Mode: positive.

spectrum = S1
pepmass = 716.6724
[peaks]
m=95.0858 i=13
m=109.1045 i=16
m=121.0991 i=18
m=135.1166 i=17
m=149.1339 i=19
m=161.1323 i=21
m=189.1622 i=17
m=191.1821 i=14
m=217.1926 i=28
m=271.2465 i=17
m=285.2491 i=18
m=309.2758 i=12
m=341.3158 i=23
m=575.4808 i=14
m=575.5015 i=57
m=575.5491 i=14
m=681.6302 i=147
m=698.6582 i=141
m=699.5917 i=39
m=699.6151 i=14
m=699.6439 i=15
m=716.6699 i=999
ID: Neutral losses: NH3 to 699.6439, H2O to 698.6582. Low-mass fragments fit 161.1323 C12H17+, 135.1166 C10H15+, 95.0858 C7H11+. Ranked ion formulas (unconfirmed): C45H86N3O3+, score 0.28. tR 571 s.

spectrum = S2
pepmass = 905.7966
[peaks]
m=59.0627 i=19
m=575.5034 i=9
m=576.5085 i=18
m=588.5074 i=6
m=589.5234 i=8
m=590.5198 i=13
m=603.5320 i=62
m=604.5376 i=116
m=605.5164 i=104 C38H69O5+
m=606.5172 i=208
m=629.5475 i=9
m=630.5536 i=25
m=634.5501 i=16
m=845.6092 i=9
m=870.7611 i=25 C55H100NO6+ (loss of H2O + NH3)
m=888.7773 i=32
m=905.7927 i=999 C55H105N2O7+ (precursor)
ID: Tentative composition C55H105N2O7+. Another ion of the same compound would help confirm this. (p = 0.83). tR 573 s.

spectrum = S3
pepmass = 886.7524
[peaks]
m=249.1846 i=27 C16H25O2+
m=275.2018 i=7 C18H27O2+
m=339.2899 i=7 C21H39O3+
m=547.4730 i=29
m=549.4954 i=17
m=563.4691 i=13
m=573.4958 i=12
m=574.4926 i=6
m=575.5056 i=88
m=576.5220 i=7 C33H70NO6+
m=577.5194 i=40
m=587.4696 i=59
m=589.4901 i=11
m=601.5196 i=43
m=603.5367 i=152
m=604.5384 i=32
m=605.5380 i=8 C35H73O7+
m=615.4995 i=20 C37H68NaO5+
m=627.5433 i=14
m=851.7123 i=9
m=869.7239 i=108 C53H98NaO7+ (loss of NH3)
m=886.7535 i=999 C53H101NNaO7+ (precursor)
ID: Tentative composition C53H101NNaO7+. Another ion of the same compound would help confirm this. (p = 0.86). tR 574 s.

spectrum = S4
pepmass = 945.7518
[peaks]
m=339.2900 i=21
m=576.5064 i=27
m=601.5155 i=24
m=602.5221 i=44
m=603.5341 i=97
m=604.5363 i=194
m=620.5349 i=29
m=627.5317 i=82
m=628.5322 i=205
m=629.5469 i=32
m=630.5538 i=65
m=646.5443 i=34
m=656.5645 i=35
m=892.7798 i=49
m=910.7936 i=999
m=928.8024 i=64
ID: Composition C59H102NaO7+; not identified further. Another ion of the same compound would help confirm this. tR 575 s.

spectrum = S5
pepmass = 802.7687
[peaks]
m=264.2679 i=200 C18H34N+
m=479.4090 i=26
m=493.4232 i=38
m=502.4974 i=192 C34H64NO+
m=503.4109 i=25
m=505.4273 i=27
m=520.5093 i=46 C34H66NO2+
m=522.5257 i=145 C34H68NO2+
m=531.4395 i=79
m=533.4536 i=120 C34H61O4+
m=535.4698 i=21
m=540.5307 i=50
m=545.4543 i=25
m=547.4711 i=94 C35H63O4+
m=559.4699 i=38
m=561.4897 i=27
m=784.7549 i=999 C52H98NO3+ (loss of H2O)
m=785.6625 i=22
ID: C52H100NO4+; most likely C52H99NO4 as [M+H]+. No structure assigned. (p = 0.78). tR 577 s.
Ranked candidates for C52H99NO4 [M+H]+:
  CCCCCCCCC=CCCCCCCCC(=O)OCC(NC(=O)CCCCCCCCCCCCCCC)C(O)C=CCCCCCCCCCCCCC, p=0.37
  CCCCCCCCC=CCCCCCCCC(=O)NC(COC(=O)CCCCCCCCCCCCCCC)C(O)C=CCCCCCCCCCCCCC, p=0.06
  none of these, p=0.57

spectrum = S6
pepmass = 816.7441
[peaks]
m=237.2202 i=21
m=311.2576 i=51 C19H35O3+
m=339.2884 i=36
m=493.4196 i=23
m=517.4233 i=186 C33H57O4+
m=519.4389 i=743 C33H59O4+
m=521.4514 i=70
m=534.4861 i=360 C34H64NO3+
m=544.4524 i=22
m=545.4543 i=999 C35H61O4+
m=546.4576 i=80
m=547.4689 i=474 C35H63O4+
m=548.4722 i=30
m=549.4828 i=52
m=562.5165 i=22
m=571.4692 i=28
m=573.4853 i=711 C37H65O4+
m=575.5013 i=514 C37H67O4+
m=599.4999 i=20
m=601.5228 i=55 C39H69O4+
m=781.6742 i=34
m=799.6735 i=250
ID: Tentative composition C52H98NO5+. (p = 0.56). tR 577 s.

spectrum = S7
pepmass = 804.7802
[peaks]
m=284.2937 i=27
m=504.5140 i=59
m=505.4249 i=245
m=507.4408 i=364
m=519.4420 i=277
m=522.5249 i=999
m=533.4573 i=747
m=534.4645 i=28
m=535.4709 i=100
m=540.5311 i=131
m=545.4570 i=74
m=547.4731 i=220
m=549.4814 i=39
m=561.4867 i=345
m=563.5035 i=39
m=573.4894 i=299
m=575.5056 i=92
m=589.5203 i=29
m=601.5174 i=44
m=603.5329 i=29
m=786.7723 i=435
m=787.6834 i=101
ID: Tentative composition C52H102NO4+. tR 582 s.

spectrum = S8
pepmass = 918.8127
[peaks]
m=577.5198 i=90 C37H69O4+
m=591.4988 i=46 C37H67O5+
m=603.5352 i=553 C39H71O4+
m=605.5472 i=27
m=617.5219 i=27
m=619.5294 i=999 C39H71O5+
m=631.5662 i=29
m=883.7657 i=28
m=901.7878 i=131 C57H105O7+ (loss of NH3)
m=918.8109 i=763 C57H108NO7+ (precursor)
ID: Tentative composition C57H108NO7+. tR 586 s.

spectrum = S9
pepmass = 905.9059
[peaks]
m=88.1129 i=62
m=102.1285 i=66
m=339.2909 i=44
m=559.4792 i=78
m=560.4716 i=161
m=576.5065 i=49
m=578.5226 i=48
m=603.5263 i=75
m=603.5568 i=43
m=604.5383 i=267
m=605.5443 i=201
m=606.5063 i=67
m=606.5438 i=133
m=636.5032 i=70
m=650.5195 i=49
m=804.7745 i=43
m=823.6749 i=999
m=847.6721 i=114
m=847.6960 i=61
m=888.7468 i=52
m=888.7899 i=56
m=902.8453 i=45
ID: Low-mass fragments fit 102.1285 C6H16N+, 88.1129 C5H14N+. tR 591 s.

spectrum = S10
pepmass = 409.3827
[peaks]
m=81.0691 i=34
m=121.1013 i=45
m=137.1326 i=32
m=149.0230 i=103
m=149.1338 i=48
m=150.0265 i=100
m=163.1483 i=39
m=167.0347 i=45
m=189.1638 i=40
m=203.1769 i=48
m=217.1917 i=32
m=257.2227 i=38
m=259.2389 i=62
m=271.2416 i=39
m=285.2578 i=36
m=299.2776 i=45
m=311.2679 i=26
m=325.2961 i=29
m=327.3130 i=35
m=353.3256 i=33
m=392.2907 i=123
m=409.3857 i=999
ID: Tentative composition C30H49+. The call may need more than this one scan. tR 591 s.

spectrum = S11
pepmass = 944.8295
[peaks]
m=339.2899 i=30 C21H39O3+
m=577.5198 i=11
m=591.5002 i=26 C37H67O5+
m=593.5136 i=20 C37H69O5+
m=599.5032 i=49 C39H67O4+
m=601.5245 i=11
m=603.5352 i=364 C39H71O4+
m=604.5380 i=12
m=605.5492 i=33 C39H73O4+
m=617.5125 i=64 C39H69O5+
m=619.5280 i=170 C39H71O5+
m=621.4823 i=12
m=627.5335 i=21 C41H71O4+
m=629.5496 i=113 C41H73O4+
m=631.5658 i=46 C41H75O4+
m=643.5279 i=14
m=645.5439 i=183 C41H73O5+
m=647.5031 i=21
m=657.5803 i=17 C43H77O4+
m=909.7956 i=64 C59H105O6+ (loss of H2O + NH3)
m=927.8030 i=134 C59H107O7+ (loss of NH3)
m=944.8172 i=999
ID: C59H110NO7+; most likely C59H106O7 as [M+NH4]+. No structure assigned. Likely class: Glycerolipids. (p = 0.96). tR 593 s.

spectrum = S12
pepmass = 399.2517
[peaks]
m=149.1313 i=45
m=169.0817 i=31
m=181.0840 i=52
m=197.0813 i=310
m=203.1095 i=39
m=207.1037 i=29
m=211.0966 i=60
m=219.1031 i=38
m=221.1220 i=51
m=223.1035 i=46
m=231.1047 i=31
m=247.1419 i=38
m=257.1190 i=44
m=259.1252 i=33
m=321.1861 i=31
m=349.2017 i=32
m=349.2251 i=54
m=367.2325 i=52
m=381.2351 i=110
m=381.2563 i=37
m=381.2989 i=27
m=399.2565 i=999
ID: Tentative composition C25H35O4+. A better scan would help confirm this. tR 599 s.

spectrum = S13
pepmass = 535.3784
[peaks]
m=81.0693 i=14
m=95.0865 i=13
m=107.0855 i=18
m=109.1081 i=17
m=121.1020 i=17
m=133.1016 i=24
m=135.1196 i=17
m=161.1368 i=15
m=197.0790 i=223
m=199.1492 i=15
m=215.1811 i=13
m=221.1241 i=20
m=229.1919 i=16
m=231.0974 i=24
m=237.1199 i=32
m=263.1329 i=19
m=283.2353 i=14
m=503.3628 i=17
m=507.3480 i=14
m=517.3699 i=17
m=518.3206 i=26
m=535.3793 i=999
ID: Low-mass fragments fit 133.1016 C10H13+, 121.1020 C9H13+, 107.0855 C8H11+, 95.0865 C7H11+, 81.0693 C6H9+. tR 599 s.

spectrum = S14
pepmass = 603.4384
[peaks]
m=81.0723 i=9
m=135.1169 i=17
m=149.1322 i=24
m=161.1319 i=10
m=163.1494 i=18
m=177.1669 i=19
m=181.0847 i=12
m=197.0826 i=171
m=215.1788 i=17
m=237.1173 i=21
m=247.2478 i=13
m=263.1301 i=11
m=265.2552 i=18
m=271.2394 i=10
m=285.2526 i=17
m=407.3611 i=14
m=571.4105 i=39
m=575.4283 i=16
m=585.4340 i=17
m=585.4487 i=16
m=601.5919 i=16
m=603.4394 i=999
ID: Neutral losses: CH4O to 571.4105. Low-mass fragments fit 163.1494 C12H19+, 149.1322 C11H17+, 135.1169 C10H15+. tR 599 s.

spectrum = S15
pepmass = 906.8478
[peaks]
m=74.0980 i=14
m=75.0990 i=6
m=88.1132 i=30
m=102.1277 i=159
m=577.5206 i=5
m=578.5190 i=8 C36H68NO4+
m=601.5340 i=9
m=605.5420 i=12
m=906.8447 i=999 C57H112NO6+ (precursor)
ID: Tentative composition C57H112NO6+. (p = 0.83). tR 620 s.

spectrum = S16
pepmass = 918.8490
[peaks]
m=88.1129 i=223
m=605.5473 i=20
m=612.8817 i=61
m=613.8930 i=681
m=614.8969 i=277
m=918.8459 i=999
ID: Tentative composition C58H112NO6+. tR 623 s.

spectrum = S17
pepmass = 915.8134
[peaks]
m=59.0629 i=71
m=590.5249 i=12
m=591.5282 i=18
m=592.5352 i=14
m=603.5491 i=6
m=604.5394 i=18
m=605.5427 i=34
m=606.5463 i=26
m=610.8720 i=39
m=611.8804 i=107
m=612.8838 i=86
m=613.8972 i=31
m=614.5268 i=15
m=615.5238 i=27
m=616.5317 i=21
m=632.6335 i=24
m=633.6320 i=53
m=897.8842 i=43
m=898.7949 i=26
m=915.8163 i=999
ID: Composition C57H107N2O6+; not identified further. Another ion of the same compound would help confirm this. tR 625 s.

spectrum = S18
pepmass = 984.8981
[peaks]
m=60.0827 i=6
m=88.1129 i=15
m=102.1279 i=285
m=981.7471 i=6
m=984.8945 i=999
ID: Tentative composition C63H118NO6+. A better scan would help confirm this. (p = 0.84). tR 629 s.

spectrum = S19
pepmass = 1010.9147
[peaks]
m=60.0836 i=10
m=88.1113 i=51
m=102.1275 i=128
m=125.1090 i=12
m=603.5125 i=28
m=603.5346 i=26 C39H71O4+
m=604.5196 i=23
m=604.5477 i=57 C35H74NO6+
m=605.5458 i=13
m=876.8070 i=29 C55H106NO6+
m=876.8478 i=20
m=909.8038 i=24
m=1010.9178 i=999 C65H120NO6+ (precursor)
ID: Tentative composition C65H120NO6+. (p = 0.72). tR 634 s.

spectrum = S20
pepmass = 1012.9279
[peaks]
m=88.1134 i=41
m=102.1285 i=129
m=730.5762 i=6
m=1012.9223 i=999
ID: Tentative composition C65H122NO6+. Likely class: Glycerolipids. A better scan would help confirm this. (p = 0.86). tR 644 s.

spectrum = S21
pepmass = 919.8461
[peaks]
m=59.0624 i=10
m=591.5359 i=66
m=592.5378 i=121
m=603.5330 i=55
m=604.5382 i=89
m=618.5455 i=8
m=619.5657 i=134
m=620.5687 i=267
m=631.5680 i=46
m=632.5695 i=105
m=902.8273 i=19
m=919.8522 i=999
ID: Tentative composition C58H112NO6+. The selected precursor is its M+1 isotope peak. tR 648 s.

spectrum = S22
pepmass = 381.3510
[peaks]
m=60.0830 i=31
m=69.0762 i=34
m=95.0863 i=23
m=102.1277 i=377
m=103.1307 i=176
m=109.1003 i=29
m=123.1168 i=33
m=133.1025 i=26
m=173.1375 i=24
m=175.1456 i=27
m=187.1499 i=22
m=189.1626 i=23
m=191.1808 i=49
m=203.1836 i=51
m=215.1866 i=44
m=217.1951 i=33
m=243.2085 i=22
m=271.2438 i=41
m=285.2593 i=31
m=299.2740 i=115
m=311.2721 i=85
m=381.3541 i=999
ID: Low-mass fragments fit 133.1025 C10H13+, 123.1168 C9H15+, 102.1277 C6H16N+, 95.0863 C7H11+. tR 650 s.

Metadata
Method: positive mode QTOF
Run type: pooled QC
Data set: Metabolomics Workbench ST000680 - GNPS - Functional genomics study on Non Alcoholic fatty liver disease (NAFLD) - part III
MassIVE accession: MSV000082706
